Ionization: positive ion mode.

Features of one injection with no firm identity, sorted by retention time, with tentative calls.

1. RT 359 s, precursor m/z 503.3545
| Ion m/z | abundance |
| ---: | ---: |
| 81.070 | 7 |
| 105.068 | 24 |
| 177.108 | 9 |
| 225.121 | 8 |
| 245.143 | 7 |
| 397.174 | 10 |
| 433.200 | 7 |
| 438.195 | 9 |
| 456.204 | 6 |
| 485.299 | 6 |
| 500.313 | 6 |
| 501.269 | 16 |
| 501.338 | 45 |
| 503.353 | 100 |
Tentative composition C25H52NaO8+. Another ion of the same compound would help confirm this.

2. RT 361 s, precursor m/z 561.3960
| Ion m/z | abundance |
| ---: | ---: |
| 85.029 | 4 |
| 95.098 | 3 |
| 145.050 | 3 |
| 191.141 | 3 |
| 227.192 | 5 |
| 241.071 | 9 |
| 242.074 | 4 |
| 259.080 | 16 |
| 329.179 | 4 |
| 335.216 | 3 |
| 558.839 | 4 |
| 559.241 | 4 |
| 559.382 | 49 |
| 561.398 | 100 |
Tentative composition C28H58NaO9+. This scan alone may not settle the call.

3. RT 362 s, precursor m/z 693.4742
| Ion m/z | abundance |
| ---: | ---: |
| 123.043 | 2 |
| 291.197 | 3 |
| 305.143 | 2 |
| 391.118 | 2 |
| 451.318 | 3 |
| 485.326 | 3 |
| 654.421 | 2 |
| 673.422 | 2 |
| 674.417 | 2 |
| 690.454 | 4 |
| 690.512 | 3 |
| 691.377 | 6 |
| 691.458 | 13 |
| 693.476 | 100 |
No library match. Formula: undetermined.

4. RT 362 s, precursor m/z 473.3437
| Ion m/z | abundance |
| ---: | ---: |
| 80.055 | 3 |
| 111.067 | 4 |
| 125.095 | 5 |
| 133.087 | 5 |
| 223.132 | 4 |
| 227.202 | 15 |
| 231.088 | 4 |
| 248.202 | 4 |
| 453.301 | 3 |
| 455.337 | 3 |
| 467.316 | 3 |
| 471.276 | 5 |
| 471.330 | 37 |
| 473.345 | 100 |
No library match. Formula: undetermined.

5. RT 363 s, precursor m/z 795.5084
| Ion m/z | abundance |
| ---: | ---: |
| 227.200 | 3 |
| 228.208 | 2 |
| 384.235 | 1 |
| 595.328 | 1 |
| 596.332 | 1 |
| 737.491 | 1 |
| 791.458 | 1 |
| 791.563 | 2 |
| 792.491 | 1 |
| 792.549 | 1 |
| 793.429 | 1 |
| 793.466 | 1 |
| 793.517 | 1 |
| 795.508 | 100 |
Tentative composition C38H76NaO15+. Another ion of the same compound would help confirm this.

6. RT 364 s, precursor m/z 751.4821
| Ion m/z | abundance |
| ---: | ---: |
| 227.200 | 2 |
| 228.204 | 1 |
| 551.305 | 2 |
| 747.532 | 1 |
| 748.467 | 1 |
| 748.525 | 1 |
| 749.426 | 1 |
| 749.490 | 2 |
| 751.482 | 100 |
Tentative composition C36H72NaO14+. This scan alone may not settle the call.

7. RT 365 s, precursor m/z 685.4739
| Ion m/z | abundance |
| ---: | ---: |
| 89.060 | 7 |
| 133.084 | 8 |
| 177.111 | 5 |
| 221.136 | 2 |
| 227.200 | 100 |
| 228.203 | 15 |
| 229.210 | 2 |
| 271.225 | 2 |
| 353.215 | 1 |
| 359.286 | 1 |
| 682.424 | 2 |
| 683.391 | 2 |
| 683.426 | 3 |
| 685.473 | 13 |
[M+H]+ of C34H68O13; a weak lead is CCCCCCCCCCCC(=O)OCCOCCOCCOCCOCCOCCOCCOCCOCCOCCOCCO or something close to it. This scan alone may not settle the call.
Ranked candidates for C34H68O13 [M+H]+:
0.52 CCCCCCCCCCCC(=O)OCCOCCOCCOCCOCCOCCOCCOCCOCCOCCOCCO
0.48 other
Peaks:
89.060 C4H9O2+
227.200 C14H27O2+
685.473 C34H69O13+ (precursor)

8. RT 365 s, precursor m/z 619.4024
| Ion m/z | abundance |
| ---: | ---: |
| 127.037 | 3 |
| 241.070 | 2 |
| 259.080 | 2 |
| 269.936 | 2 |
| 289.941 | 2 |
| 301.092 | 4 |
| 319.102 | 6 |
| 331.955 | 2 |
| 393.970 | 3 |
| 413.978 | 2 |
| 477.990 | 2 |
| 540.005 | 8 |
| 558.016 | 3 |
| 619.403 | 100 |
Tentative composition C30H60NaO11+.

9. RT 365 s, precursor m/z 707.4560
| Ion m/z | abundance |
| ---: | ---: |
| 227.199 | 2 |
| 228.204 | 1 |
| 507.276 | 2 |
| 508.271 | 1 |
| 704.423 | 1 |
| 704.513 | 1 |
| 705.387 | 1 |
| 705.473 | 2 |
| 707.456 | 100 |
Tentative composition C34H68NaO13+. This scan alone may not settle the call.

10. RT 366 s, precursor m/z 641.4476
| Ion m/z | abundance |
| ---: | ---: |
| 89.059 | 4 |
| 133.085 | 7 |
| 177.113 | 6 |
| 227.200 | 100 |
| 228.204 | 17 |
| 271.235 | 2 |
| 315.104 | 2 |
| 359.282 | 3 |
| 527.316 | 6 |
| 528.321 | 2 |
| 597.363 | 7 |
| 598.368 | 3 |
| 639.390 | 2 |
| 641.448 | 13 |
Tentative composition C32H65O12+. Another ion of the same compound would help confirm this.
Peaks:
89.059 C4H9O2+
133.085 C6H13O3+
227.200 C14H27O2+
641.448 C32H65O12+ (precursor)

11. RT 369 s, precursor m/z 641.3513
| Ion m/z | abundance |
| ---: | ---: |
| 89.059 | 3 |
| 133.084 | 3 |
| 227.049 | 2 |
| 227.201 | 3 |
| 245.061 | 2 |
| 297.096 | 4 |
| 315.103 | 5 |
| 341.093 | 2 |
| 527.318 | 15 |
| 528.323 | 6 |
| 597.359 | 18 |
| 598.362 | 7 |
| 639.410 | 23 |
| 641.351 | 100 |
Ion C31H54NaO12+, likely [M+Na]+ of C31H54O12; structure open.
Peaks:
89.059 C4H9O2+
297.096 C14H17O7+
315.103 C12H20NaO8+
597.359 C30H54NaO10+
641.351 C31H54NaO12+ (precursor)

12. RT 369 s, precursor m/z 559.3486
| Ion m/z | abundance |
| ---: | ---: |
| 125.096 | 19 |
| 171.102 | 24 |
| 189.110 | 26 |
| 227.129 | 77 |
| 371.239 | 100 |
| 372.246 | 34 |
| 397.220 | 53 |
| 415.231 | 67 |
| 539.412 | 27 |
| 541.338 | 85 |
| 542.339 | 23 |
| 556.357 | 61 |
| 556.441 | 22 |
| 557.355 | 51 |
Tentative composition C29H51O10+. This scan alone may not settle the call.

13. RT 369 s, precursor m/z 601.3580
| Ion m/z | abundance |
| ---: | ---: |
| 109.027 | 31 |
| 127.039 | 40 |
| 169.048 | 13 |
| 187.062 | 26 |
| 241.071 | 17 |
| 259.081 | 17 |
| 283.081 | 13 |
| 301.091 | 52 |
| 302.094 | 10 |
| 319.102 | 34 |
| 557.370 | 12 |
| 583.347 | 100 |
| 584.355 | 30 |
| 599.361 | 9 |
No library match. Candidate ion formulas, none certain: C32H49N4O7+ (94% of fragment height). Mass differences fit H2O to 583.347. By mass alone: 127.039 C6H7O3+.

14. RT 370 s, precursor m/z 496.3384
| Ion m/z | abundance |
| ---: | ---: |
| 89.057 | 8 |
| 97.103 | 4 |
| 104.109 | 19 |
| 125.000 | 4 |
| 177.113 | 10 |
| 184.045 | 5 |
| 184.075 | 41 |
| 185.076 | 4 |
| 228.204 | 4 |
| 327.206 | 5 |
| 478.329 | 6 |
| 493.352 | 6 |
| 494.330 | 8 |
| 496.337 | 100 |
The ion is C24H51NO7P+.

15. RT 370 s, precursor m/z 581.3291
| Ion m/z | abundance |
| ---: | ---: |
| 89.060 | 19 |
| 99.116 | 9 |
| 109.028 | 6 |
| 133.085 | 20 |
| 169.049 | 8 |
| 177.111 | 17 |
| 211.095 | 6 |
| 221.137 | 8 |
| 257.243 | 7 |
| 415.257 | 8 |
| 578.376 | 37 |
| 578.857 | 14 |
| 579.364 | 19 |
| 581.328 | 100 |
The ion is C29H50NaO10+. This scan alone may not settle the call.

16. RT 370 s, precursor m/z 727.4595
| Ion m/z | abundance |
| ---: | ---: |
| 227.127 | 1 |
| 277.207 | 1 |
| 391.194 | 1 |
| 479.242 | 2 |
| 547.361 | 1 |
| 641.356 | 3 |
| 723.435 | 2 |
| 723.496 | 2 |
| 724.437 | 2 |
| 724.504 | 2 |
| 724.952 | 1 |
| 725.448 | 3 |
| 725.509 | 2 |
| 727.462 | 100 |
Tentative composition C39H67O12+. This scan alone may not settle the call.

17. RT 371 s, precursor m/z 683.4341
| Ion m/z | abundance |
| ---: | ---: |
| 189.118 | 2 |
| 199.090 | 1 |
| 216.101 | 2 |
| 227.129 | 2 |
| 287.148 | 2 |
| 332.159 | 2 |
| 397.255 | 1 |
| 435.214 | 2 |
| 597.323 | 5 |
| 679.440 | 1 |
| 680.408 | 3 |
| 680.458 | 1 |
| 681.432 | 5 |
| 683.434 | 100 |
Tentative composition C37H63O11+. This scan alone may not settle the call.

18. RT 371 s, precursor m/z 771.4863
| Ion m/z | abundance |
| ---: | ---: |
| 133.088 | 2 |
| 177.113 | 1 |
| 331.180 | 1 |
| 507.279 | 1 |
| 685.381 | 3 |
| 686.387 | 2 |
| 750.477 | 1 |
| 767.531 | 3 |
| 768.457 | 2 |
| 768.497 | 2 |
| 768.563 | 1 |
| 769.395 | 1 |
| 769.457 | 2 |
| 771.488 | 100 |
Tentative composition C41H71O13+. This scan alone may not settle the call.

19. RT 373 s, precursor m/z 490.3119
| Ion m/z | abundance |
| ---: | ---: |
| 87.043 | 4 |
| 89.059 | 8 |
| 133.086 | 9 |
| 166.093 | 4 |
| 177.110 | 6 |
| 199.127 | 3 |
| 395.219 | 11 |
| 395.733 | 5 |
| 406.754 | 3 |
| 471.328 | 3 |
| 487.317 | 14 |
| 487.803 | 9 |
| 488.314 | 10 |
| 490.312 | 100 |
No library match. Formula: undetermined. By mass alone: 133.086 C6H13O3+, 89.059 C4H9O2+, 87.043 C4H7O2+. Often a marker: 133.086 (polyethylene glycol unit), 89.059 (polyethylene glycol unit); isomers are possible.

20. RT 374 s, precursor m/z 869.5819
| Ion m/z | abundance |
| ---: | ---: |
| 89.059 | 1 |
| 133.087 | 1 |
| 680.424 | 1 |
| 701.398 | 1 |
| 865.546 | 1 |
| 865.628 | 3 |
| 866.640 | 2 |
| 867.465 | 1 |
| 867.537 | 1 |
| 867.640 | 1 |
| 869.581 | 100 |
Tentative composition C42H86NaO16+. Another ion of the same compound would help confirm this.

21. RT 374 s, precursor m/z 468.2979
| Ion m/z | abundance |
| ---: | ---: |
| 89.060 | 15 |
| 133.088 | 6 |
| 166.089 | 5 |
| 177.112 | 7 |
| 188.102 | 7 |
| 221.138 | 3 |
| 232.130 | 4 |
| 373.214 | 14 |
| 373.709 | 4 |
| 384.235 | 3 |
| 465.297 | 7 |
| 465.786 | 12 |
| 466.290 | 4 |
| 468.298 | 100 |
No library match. Formula: undetermined. By mass alone: 89.060 C4H9O2+. Often a marker: 89.060 (polyethylene glycol unit); isomers are possible.

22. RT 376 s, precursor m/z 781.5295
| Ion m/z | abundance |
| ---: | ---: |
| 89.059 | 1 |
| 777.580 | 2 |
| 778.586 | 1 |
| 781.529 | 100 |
Tentative composition C38H78NaO14+. Another ion of the same compound would help confirm this.

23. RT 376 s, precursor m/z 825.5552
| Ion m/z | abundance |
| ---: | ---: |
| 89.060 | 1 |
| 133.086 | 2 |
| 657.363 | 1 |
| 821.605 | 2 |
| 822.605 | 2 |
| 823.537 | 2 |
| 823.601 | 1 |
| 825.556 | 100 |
Tentative composition C40H82NaO15+. Another ion of the same compound would help confirm this.

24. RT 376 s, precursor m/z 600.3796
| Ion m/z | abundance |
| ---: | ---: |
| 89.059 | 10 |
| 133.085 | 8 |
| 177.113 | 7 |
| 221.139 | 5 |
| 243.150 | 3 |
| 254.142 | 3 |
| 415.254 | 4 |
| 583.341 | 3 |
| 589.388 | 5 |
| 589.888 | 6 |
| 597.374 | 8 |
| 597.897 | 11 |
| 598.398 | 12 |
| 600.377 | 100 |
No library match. Formula: undetermined.

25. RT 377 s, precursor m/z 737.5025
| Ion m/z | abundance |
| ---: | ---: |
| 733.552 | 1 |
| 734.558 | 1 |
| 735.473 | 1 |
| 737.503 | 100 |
Tentative composition C36H74NaO13+. This scan alone may not settle the call.

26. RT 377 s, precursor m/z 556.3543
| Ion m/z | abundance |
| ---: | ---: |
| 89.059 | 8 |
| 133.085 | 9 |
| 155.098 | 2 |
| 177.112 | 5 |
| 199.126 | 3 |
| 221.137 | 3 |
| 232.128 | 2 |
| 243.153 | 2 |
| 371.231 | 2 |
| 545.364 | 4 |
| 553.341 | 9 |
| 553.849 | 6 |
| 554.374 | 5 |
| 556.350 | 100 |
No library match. Formula: undetermined. By mass alone: 133.085 C6H13O3+, 89.059 C4H9O2+. Often a marker: 133.085 (polyethylene glycol unit), 89.059 (polyethylene glycol unit); isomers are possible.

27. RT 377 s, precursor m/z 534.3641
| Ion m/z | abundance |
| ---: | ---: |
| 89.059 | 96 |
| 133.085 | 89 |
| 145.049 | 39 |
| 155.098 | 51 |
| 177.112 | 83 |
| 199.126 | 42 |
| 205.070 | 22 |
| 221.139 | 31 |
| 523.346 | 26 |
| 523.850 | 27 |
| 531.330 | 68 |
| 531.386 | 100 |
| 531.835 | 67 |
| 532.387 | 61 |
Ion C27H52NO9+, likely [M+NH4]+ of C27H48O9; structure open.

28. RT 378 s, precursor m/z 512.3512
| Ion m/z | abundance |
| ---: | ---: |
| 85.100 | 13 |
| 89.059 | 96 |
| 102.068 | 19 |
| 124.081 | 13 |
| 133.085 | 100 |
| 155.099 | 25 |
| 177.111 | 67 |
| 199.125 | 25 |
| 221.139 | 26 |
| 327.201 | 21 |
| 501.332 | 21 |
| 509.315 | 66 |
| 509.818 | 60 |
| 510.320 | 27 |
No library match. Formula: undetermined. By mass alone: 89.059 C4H9O2+. Often a marker: 89.059 (polyethylene glycol unit); isomers are possible.

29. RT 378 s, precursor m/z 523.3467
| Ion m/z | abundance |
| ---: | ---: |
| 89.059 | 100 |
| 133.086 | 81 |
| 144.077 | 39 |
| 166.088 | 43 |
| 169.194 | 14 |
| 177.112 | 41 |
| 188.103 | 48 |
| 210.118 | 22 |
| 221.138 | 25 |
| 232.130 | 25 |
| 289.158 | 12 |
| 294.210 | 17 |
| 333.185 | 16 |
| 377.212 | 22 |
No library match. Formula: undetermined. By mass alone: 169.194 C12H25+, 133.086 C6H13O3+, 89.059 C4H9O2+. Often a marker: 133.086 (polyethylene glycol unit), 89.059 (polyethylene glycol unit); isomers are possible.
